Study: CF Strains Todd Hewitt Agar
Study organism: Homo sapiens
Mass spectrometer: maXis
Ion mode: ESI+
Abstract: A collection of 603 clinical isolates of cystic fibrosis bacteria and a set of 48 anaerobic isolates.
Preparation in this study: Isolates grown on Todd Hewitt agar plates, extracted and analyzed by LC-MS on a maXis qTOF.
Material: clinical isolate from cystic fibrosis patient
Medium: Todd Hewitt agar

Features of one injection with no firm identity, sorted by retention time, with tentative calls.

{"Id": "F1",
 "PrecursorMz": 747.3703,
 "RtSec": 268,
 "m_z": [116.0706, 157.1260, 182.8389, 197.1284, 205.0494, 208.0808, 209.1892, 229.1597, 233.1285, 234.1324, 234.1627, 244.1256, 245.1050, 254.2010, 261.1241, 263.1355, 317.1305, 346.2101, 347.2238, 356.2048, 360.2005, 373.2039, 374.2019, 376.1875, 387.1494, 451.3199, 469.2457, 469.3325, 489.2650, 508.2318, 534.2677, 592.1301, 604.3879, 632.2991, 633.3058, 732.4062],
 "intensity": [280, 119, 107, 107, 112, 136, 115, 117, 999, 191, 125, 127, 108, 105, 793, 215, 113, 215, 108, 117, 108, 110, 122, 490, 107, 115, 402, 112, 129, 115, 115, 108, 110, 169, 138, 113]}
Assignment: Likely formula C39H50N6O9 ([M+H]+, ion C39H51N6O9+). This scan alone may not settle the call. (p = 0.82).
Annotated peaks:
- 632.2991 = C35H42N3O8+ loss of C4H9N3O
- 374.2019 = C15H28N5O6+
- 347.2238 = C22H27N4+
- 261.1241 = C14H17N2O3+
- 245.1050 = C17H13N2+
- 244.1256 = C5H18N5O6+
- 233.1285 = C13H17N2O2+
- 229.1597 = C16H21O+
- 209.1892 = C14H25O+
- 197.1284 = C10H17N2O2+
- 116.0706 = C5H10NO2+

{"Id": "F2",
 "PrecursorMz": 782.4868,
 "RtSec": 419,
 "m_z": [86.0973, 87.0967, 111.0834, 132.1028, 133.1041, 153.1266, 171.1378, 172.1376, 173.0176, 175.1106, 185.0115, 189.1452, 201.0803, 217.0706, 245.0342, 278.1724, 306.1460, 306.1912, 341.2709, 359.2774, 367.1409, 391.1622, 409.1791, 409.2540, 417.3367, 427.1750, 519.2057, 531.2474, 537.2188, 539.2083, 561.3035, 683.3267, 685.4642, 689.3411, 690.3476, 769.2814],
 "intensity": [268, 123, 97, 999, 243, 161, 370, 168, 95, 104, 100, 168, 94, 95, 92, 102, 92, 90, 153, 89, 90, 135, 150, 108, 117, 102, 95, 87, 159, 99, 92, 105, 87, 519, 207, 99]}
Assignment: By mass alone: 132.1028 C6H14NO2+, 86.0973 C5H12N+. Often a marker: 86.0973 (leucine or isoleucine immonium); isomers are possible.

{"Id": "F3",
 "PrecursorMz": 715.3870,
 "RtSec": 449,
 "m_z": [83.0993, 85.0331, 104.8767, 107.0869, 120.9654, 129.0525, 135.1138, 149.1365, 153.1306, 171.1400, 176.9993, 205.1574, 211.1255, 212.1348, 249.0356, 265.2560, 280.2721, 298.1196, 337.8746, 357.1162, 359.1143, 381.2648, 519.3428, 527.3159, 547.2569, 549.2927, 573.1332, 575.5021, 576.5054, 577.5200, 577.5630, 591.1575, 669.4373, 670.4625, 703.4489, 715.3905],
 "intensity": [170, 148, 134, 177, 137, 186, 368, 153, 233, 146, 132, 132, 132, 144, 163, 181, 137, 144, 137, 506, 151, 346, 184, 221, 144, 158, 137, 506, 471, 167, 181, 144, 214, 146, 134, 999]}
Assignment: Tentative composition C34H60NaO14+. This scan alone may not settle the call.

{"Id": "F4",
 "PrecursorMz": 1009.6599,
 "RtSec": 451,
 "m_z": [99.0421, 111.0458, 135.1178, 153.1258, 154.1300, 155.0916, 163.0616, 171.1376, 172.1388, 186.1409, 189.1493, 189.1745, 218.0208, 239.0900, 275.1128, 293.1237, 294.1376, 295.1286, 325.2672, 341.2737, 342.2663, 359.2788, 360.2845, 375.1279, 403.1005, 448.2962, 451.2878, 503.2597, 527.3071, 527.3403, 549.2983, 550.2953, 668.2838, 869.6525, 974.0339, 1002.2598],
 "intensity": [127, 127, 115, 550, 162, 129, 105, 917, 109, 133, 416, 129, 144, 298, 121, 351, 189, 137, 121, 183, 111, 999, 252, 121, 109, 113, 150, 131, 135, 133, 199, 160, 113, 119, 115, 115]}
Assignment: [2M+H]+ of C26H48O9; a weak lead is Rha-C10-C10, CCCCCCCC(CC(=O)O)OC(=O)CC(CCCCCCC)OC1OC(C)C(O)C(O)C1O or something close to it. This ion alone may not settle the call. (p = 0.56).
Annotated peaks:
- 869.6525 = C46H93O14+ loss of C6H4O4
- 451.2878 = C22H43O9+
- 403.1005 = C20H19O9+
- 375.1279 = C16H23O10+
- 359.2788 = C20H39O5+
- 293.1237 = C12H21O8+
- 275.1128 = C12H19O7+
- 239.0900 = C12H15O5+
- 189.1493 = C10H21O3+
- 171.1376 = C10H19O2+
- 153.1258 = C10H17O+

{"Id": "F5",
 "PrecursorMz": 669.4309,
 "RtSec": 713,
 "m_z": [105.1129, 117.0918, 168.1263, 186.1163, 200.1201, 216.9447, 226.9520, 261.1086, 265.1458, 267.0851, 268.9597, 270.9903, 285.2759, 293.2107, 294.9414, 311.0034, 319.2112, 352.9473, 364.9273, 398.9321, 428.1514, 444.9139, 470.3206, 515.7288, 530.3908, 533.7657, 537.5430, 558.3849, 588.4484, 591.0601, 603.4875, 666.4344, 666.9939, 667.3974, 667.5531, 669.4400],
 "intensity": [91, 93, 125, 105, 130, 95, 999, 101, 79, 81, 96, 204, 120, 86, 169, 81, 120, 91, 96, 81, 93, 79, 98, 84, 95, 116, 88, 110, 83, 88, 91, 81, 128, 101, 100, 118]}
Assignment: By mass alone: 117.0918 C6H13O2+, 105.1129 C3H13N4+.
